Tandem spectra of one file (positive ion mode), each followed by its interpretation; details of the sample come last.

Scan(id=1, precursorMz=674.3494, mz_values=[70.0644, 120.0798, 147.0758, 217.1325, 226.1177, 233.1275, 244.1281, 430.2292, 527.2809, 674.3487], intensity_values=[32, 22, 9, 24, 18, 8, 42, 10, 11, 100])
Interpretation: [M+H]+ of C32H47N7O9; a weak lead is CC(C)C(NC(=O)C(CO)NC(=O)C(CCC(N)=O)NC(=O)C1CCCN1C(=O)C1CCCN1C(=O)C(N)Cc1ccccc1)C(=O)O or something close to it. Likely class: Polypeptides. Retention 248 s.
Fragment ions: 70.0644 C4H8N+; 120.0798 C8H10N+; 147.0758 C5H11N2O3+; 217.1325 C13H17N2O+; 226.1177 C10H16N3O3+; 233.1275 C13H17N2O2+; 674.3487 precursor
Candidates for C32H47N7O9 [M+H]+, with the chance of each: CC(C)C(NC(=O)C(CO)NC(=O)C(CCC(N)=O)NC(=O)C1CCCN1C(=O)C1CCCN1C(=O)C(N)Cc1ccccc1)C(=O)O 27%; CC(N)C(=O)NC(C(=O)N1CCCC1C(=O)NC(Cc1ccc(O)cc1)C(=O)N1CCCC1C(=O)NC(CCC(N)=O)C(=O)O)C(C)C 5%; CC(C)C(NC(=O)C1CCCN1C(=O)C(N)Cc1ccccc1)C(=O)NC(CO)C(=O)N1CCCC1C(=O)NC(CCC(N)=O)C(=O)O (in silico) 4%; something else 64%

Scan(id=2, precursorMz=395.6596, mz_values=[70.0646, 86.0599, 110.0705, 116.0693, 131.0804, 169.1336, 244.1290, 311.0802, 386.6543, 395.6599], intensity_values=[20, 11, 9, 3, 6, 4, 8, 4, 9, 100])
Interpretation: Small ions: 116.0693 C5H10NO2+, 86.0599 C4H8NO+, 70.0646 C4H8N+. No confident formula. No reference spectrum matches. Retention 245 s.

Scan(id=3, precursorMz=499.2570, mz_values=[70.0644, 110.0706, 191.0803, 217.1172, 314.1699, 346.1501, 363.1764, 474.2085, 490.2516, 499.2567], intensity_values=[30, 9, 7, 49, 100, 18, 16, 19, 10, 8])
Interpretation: Small ions: 70.0644 C4H8N+. No confident formula. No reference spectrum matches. Retention 248 s.

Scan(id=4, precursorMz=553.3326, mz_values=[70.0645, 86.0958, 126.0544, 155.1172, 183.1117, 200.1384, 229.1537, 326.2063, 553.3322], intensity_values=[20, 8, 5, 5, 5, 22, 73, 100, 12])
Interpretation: [M+H]+ of C26H44N6O7; a weak lead is CCC(C)C(NC(=O)C(N)CC(N)=O)C(=O)N1CCCC1C(=O)N1CCCC1C(=O)NC(CC(C)C)C(=O)O or something close to it. Likely class: Polypeptides. A better scan would help confirm this. Retention 285 s.
Fragment ions: 70.0645 C4H8N+; 86.0958 C5H12N+; 126.0544 C6H8NO2+; 155.1172 C8H15N2O+; 183.1117 C9H15N2O2+; 200.1384 C9H18N3O2+; 229.1537 C11H21N2O3+; 553.3322 precursor
Candidates for C26H44N6O7 [M+H]+, with the chance of each: CCC(C)C(NC(=O)C(N)CC(N)=O)C(=O)N1CCCC1C(=O)N1CCCC1C(=O)NC(CC(C)C)C(=O)O 30%; CCC(C)C(NC(=O)C1CCCN1C(=O)C1CCCN1C(=O)C(NC(=O)C(N)CC(N)=O)C(C)CC)C(=O)O (in silico) 9%; something else 61%

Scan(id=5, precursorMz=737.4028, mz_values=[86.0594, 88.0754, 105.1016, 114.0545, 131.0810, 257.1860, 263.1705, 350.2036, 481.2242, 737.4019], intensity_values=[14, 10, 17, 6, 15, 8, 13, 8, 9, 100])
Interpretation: Small ions: 105.1016 C4H13N2O+, 88.0754 C4H10NO+, 86.0594 C4H8NO+. No confident formula. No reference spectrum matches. Retention 277 s.

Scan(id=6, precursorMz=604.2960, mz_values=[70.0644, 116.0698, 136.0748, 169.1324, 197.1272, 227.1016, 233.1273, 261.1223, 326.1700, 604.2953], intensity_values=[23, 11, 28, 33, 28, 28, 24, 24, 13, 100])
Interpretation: Likely beta-casochemotide-1, CC(C)C(NC(=O)C1CCCN1C(=O)C(N)Cc1ccc(O)cc1)C(=O)NC(CCC(=O)O)C(=O)N1CCCC1C(=O)O or a close isomer (C29H41N5O9, [M+H]+). Likely class: Polypeptides. Retention 237 s.
Fragment ions: 70.0644 C4H8N+; 116.0698 C5H10NO2+; 136.0748 C8H10NO+; 169.1324 C9H17N2O+; 197.1272 C10H17N2O2+; 227.1016 C10H15N2O4+; 233.1273 C13H17N2O2+; 261.1223 C14H17N2O3+; 604.2953 precursor
Candidates for C29H41N5O9 [M+H]+, with the chance of each: beta-casochemotide-1, CC(C)C(NC(=O)C1CCCN1C(=O)C(N)Cc1ccc(O)cc1)C(=O)NC(CCC(=O)O)C(=O)N1CCCC1C(=O)O 77%; something else 23%

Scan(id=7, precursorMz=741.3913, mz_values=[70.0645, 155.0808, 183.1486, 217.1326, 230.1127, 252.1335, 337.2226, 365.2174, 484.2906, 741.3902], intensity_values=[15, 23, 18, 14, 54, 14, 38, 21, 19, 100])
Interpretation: Ion C36H53N8O9+, likely [M+H]+ of C36H52N8O9; structure open. Retention 296 s.
Fragment ions: 70.0645 C4H8N+; 155.0808 C7H11N2O2+; 183.1486 C10H19N2O+; 217.1326 C13H17N2O+; 252.1335 C12H18N3O3+; 741.3902 precursor
Candidates for C36H52N8O9 [M+H]+, with the chance of each: CCC(C)C(NC(=O)C1CCCN1C(=O)CNC(=O)C1CCCN1C(=O)C(N)Cc1ccccc1)C(=O)N1CCCC1C(=O)NC(CC(N)=O)C(=O)O 47%; something else 53%

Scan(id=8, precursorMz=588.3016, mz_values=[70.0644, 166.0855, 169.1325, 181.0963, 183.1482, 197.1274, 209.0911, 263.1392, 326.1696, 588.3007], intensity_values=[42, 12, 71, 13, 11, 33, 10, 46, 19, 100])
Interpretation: [M+H]+ of C29H41N5O8; a weak lead is CC(C)C(NC(=O)C1CCCN1)C(=O)NC(CCC(=O)O)C(=O)N1CCCC1C(=O)NC(Cc1ccccc1)C(=O)O or something close to it. Retention 280 s.
Fragment ions: 70.0644 C4H8N+; 166.0855 C9H12NO2+; 169.1325 C9H17N2O+; 181.0963 C9H13N2O2+; 183.1482 C10H19N2O+; 197.1274 C10H17N2O2+; 209.0911 C10H13N2O3+; 326.1696 C15H24N3O5+; 588.3007 precursor
Candidates for C29H41N5O8 [M+H]+, with the chance of each: CC(C)C(NC(=O)C1CCCN1)C(=O)NC(CCC(=O)O)C(=O)N1CCCC1C(=O)NC(Cc1ccccc1)C(=O)O 50%; something else 50%

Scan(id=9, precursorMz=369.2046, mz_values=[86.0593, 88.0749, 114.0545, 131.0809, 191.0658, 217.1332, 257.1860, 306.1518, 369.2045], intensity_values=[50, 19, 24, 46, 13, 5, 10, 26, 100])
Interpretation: Small ions: 88.0749 C4H10NO+, 86.0593 C4H8NO+. No confident formula. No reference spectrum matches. Retention 272 s.

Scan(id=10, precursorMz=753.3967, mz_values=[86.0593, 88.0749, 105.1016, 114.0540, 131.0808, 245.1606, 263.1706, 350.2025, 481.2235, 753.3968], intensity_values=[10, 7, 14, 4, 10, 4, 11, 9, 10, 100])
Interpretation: Small ions: 105.1016 C4H13N2O+, 88.0749 C4H10NO+, 86.0593 C4H8NO+. Formula candidates: C41H57N2O11+ 0.17. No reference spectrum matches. Retention 200 s.

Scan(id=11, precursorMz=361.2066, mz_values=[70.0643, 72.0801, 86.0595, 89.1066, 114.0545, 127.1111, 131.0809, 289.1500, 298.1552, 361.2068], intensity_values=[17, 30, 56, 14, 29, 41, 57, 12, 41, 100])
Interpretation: Ion formula probably C15H29N4O6+. This spectrum alone may not be enough to confirm it. Retention 284 s.
Fragment ions: 70.0643 C4H8N+; 72.0801 C4H10N+; 86.0595 C4H8NO+; 89.1066 C4H13N2+; 114.0545 C5H8NO2+; 127.1111 C8H15O+; 131.0809 C5H11N2O2+; 289.1500 C11H21N4O5+ loss of C4H8O; 361.2068 precursor

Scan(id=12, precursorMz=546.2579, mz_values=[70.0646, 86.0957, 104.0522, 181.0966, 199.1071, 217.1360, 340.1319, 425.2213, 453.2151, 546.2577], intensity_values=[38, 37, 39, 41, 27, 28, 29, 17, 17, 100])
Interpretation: Ion C23H40N5O8S+, likely [M+H]+ of C23H39N5O8S; structure open. Likely class: Polypeptides. Retention 215 s.
Fragment ions: 70.0646 C4H8N+; 86.0957 C5H12N+; 104.0522 C4H10NS+; 181.0966 C9H13N2O2+; 199.1071 C9H15N2O3+; 217.1360 C10H21N2OS+; 453.2151 C21H33N4O5S+ loss of C2H7NO3; 546.2577 precursor

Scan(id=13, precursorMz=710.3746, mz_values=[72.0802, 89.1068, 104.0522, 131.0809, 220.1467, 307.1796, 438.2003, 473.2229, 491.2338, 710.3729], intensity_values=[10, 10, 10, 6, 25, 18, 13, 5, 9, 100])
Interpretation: Ion C29H56N7O11S+, likely [M+H]+ of C29H55N7O11S; structure open. A better scan would help confirm this. Retention 273 s.
Fragment ions: 72.0802 C4H10N+; 89.1068 C4H13N2+; 104.0522 C4H10NS+; 131.0809 C5H11N2O2+; 220.1467 C9H22N3OS+; 710.3729 precursor

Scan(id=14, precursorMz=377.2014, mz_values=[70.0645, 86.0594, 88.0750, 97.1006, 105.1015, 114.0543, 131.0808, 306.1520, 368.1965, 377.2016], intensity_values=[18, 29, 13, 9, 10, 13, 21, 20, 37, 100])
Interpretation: Small ions: 105.1015 C4H13N2O+, 97.1006 C7H13+, 88.0750 C4H10NO+, 86.0594 C4H8NO+, 70.0645 C4H8N+. No confident formula. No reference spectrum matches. Retention 202 s.

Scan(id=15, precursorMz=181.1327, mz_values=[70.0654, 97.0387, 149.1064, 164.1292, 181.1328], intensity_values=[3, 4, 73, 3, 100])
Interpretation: Ion C10H17N2O+, likely [M+H]+ of C10H16N2O; structure open. Retention 127 s.
Fragment ions: 97.0387 C4H5N2O+ loss of C6H12; 149.1064 C9H13N2+ loss of CH4O; 181.1328 precursor
Candidates for C10H16N2O [M+H]+, with the chance of each: 1-oxido-2,5-di(propan-2-yl)pyrazin-1-ium, CC(C)c1c[n+]([O-])c(C(C)C)cn1 12%; something else 88%

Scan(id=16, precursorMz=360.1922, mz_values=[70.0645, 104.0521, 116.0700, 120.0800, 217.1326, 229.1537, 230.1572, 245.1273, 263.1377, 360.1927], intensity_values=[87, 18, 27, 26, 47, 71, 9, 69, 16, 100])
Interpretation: Ion C16H30N3O4S+, likely [M+H]+ of C16H29N3O4S; structure open. Retention 213 s.
Fragment ions: 70.0645 C4H8N+; 104.0521 C4H10NS+; 116.0700 C5H10NO2+; 120.0800 C8H10N+; 217.1326 C13H17N2O+; 229.1537 C11H21N2O3+; 245.1273 C14H17N2O2+; 263.1377 C14H19N2O3+ loss of C2H11NOS; 360.1927 precursor
Candidates for C16H29N3O4S [M+H]+, with the chance of each: Met-Pro-Ile, CCC(C)C(NC(=O)C1CCCN1C(=O)C(N)CCSC)C(=O)O 19%; Met-Pro-Leu, CSCCC(N)C(=O)N1CCCC1C(=O)NC(CC(C)C)C(=O)O 8%; Met-Ile-Pro, CCC(C)C(NC(=O)C(N)CCSC)C(=O)N1CCCC1C(=O)O 7%; Met-Leu-Pro, CSCCC(N)C(=O)NC(CC(C)C)C(=O)N1CCCC1C(=O)O 3%; something else 63%

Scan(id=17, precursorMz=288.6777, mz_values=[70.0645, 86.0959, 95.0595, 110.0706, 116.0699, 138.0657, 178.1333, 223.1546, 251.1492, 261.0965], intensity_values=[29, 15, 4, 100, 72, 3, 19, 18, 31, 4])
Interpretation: Small ions: 86.0959 C5H12N+, 70.0645 C4H8N+. No confident formula. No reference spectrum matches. Retention 259 s.

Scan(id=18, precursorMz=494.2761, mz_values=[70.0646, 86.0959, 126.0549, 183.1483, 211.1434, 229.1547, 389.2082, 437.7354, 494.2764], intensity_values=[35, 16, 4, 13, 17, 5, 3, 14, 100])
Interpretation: Small ions: 86.0959 C5H12N+, 70.0646 C4H8N+. No confident formula. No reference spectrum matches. Retention 308 s.

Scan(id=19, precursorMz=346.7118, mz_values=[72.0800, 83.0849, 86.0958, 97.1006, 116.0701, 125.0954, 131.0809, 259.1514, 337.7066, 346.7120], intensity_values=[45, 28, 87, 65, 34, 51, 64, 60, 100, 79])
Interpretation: Small ions: 116.0701 C5H10NO2+, 97.1006 C7H13+, 86.0958 C5H12N+, 83.0849 C6H11+, 72.0800 C4H10N+. No confident formula. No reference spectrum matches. Retention 298 s.

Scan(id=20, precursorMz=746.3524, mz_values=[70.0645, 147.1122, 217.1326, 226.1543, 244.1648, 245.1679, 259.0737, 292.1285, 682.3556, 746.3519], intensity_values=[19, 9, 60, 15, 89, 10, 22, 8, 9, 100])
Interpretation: Ion C35H52N7O9S+, likely [M+H]+ of C35H51N7O9S; structure open. Likely class: Polypeptides. Retention 240 s.
Fragment ions: 70.0645 C4H8N+; 147.1122 C6H15N2O2+; 217.1326 C13H17N2O+; 226.1543 C11H20N3O2+; 244.1648 C11H22N3O3+; 746.3519 precursor
Candidates for C35H51N7O9S [M+H]+, with the chance of each: CS(=O)CCC(NC(=O)C1CCC(=O)N1)C(=O)N1CCCC1C(=O)NC(Cc1ccccc1)C(=O)N1CCCC1C(=O)NC(CCCCN)C(=O)O (in silico) 20%; something else 80%

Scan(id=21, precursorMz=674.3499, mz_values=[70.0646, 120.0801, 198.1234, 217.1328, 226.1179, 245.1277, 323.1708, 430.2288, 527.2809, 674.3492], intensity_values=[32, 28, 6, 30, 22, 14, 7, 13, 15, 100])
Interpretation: Likely CC(C)C(NC(=O)C(CO)NC(=O)C(CCC(N)=O)NC(=O)C1CCCN1C(=O)C1CCCN1C(=O)C(N)Cc1ccccc1)C(=O)O or a close isomer (C32H47N7O9, [M+H]+). Likely class: Polypeptides. Retention 279 s.
Fragment ions: 70.0646 C4H8N+; 120.0801 C8H10N+; 198.1234 C9H16N3O2+; 217.1328 C13H17N2O+; 226.1179 C10H16N3O3+; 245.1277 C14H17N2O2+; 674.3492 precursor
Candidates for C32H47N7O9 [M+H]+, with the chance of each: CC(C)C(NC(=O)C(CO)NC(=O)C(CCC(N)=O)NC(=O)C1CCCN1C(=O)C1CCCN1C(=O)C(N)Cc1ccccc1)C(=O)O 76%; something else 24%

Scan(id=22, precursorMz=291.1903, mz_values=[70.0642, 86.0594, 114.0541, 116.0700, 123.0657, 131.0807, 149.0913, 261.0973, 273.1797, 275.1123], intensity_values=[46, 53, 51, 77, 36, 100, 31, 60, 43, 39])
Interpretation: Ion C13H27N2O5+, likely [M+H]+ of C13H26N2O5; structure open. Likely class: Carboxylic acids and derivatives. Retention 230 s.
Fragment ions: 70.0642 C4H8N+; 86.0594 C4H8NO+; 114.0541 C5H8NO2+; 116.0700 C5H10NO2+; 123.0657 C4H11O4+; 131.0807 C5H11N2O2+; 149.0913 C5H13N2O3+; 273.1797 C13H25N2O4+ loss of H2O

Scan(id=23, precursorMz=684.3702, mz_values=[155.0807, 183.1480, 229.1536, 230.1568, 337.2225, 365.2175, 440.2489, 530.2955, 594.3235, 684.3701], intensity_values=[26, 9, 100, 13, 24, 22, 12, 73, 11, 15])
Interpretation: Ion C34H50N7O8+, likely [M+H]+ of C34H49N7O8; structure open. Likely class: Polypeptides. Retention 309 s.
Fragment ions: 155.0807 C7H11N2O2+; 183.1480 C10H19N2O+; 229.1536 C11H21N2O3+; 684.3701 precursor

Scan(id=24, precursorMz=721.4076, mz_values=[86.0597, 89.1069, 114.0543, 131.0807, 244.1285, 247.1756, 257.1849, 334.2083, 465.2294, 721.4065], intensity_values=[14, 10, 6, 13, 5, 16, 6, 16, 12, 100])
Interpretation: Small ions: 89.1069 C4H13N2+, 86.0597 C4H8NO+. No confident formula. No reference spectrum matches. Retention 285 s.

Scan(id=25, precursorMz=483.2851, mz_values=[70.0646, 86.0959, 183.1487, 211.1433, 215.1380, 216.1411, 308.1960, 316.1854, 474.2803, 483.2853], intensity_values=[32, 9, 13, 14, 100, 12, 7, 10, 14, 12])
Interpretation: Small ions: 86.0959 C5H12N+, 70.0646 C4H8N+. No confident formula. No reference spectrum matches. Retention 308 s.

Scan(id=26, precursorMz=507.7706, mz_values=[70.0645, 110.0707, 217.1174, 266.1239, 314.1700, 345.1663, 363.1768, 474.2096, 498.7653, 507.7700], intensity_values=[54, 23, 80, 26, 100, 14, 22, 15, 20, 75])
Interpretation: Small ions: 70.0645 C4H8N+. No confident formula. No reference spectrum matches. Retention 189 s.

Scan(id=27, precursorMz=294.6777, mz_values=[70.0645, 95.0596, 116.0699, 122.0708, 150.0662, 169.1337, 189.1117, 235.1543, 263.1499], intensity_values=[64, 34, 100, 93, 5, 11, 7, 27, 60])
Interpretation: Small ions: 70.0645 C4H8N+. No confident formula. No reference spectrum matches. Retention 281 s.

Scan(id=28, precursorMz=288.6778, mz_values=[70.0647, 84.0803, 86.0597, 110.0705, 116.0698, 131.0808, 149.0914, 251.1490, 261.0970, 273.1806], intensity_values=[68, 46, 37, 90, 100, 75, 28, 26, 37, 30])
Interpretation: Small ions: 86.0597 C4H8NO+, 84.0803 C5H10N+, 70.0647 C4H8N+. No confident formula. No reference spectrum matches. Retention 229 s.

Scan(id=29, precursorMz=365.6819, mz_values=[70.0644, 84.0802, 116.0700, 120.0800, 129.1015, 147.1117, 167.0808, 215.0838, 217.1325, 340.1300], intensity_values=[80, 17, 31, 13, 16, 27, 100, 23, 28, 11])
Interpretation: Small ions: 116.0700 C5H10NO2+, 84.0802 C5H10N+, 70.0644 C4H8N+. No confident formula. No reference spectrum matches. Retention 301 s.

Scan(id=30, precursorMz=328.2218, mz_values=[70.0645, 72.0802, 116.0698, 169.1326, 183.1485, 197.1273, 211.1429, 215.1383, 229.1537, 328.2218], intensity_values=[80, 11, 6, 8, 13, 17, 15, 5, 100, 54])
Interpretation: [M+H]+ of C16H29N3O4; a weak lead is Diprotin B, CC(C)CC(NC(=O)C1CCCN1C(=O)C(N)C(C)C)C(=O)O or something close to it. Likely class: Carboxylic acids and derivatives. Retention 128 s.
Fragment ions: 70.0645 C4H8N+; 72.0802 C4H10N+; 116.0698 C5H10NO2+; 169.1326 C9H17N2O+; 183.1485 C10H19N2O+; 197.1273 C10H17N2O2+; 211.1429 C11H19N2O2+; 215.1383 C10H19N2O3+; 229.1537 C11H21N2O3+ loss of C5H9NO; 328.2218 precursor
Candidates for C16H29N3O4 [M+H]+, with the chance of each: Diprotin B, CC(C)CC(NC(=O)C1CCCN1C(=O)C(N)C(C)C)C(=O)O 30%; CCC(C)C(NC(=O)C1CCCN1C(=O)C(N)C(C)C)C(=O)O 11%; something else 59%

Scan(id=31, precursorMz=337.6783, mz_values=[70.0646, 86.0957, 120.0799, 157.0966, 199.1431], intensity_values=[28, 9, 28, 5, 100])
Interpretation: Small ions: 86.0957 C5H12N+, 70.0646 C4H8N+. No confident formula. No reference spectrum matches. Retention 230 s.

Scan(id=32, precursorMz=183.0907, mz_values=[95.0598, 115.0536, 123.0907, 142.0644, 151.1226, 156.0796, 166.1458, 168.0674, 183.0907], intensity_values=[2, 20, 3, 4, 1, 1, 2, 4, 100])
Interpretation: Likely Harman, Cc1nccc2c1[nH]c1ccccc12 (C12H10N2, [M+H]+). Retention 224 s.
Fragment ions: 95.0598 C5H7N2+ loss of C7H4; 115.0536 C9H7+ loss of C3H4N2; 142.0644 C10H8N+ loss of C2H3N; 183.0907 precursor
Candidates for C12H10N2 [M+H]+, with the chance of each: Harman, Cc1nccc2c1[nH]c1ccccc12 90%; something else 10%

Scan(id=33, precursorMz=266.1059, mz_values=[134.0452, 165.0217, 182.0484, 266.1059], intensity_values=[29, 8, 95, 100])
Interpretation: Likely CSc1nc(NCC=C(C)CO)c2[nH]cnc2n1 (C11H15N5OS, [M+H]+). Likely class: Imidazopyrimidines. Retention 289 s.
Fragment ions: 134.0452 C5H4N5+; 165.0217 C6H5N4S+; 182.0484 C6H8N5S+ loss of C5H8O; 266.1059 precursor
Candidates for C11H15N5OS [M+H]+, with the chance of each: CSc1nc(NCC=C(C)CO)c2[nH]cnc2n1 73%; something else 27%

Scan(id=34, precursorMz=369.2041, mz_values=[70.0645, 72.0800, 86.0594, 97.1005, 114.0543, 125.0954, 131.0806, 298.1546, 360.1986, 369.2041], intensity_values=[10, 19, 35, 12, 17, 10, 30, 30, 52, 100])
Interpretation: Small ions: 97.1005 C7H13+, 86.0594 C4H8NO+, 72.0800 C4H10N+, 70.0645 C4H8N+. No confident formula. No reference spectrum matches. Retention 221 s.

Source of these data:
Sample origin: Burkholderia cenocepacia
Acquired on: impact II
Run details: medium: LB; time: 48 h; extract: C18 solid-phase extraction; strain: K56-2; dose: 30 uM
Dataset: Burkholderia trimethoprim SCFM2vsLB
Accession: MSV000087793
